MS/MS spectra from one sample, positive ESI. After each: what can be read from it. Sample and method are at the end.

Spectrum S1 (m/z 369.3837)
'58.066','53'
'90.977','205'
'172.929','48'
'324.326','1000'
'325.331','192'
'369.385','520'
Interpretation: No confident formula. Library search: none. Observed at 0.1 min.

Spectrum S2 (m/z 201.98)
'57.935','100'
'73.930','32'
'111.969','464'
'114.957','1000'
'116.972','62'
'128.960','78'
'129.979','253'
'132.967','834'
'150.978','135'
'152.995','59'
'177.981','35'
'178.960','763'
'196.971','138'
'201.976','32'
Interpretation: Likely inorganic or metal-containing ion. Observed at 0.1 min.

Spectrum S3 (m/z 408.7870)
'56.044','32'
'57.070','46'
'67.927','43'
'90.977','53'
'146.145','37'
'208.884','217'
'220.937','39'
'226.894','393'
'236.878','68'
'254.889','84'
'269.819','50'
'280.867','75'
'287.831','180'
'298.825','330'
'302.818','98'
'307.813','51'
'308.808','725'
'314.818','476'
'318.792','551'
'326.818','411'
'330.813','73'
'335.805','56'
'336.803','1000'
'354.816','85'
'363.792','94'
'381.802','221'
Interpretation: Likely inorganic or metal-containing ion. Observed at 0.1 min.

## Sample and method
Mass spectrometer: Q Exactive
Run type: blank
Method: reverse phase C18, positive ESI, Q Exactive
Study: ABX 3D Mouse Plates 1-16
Repository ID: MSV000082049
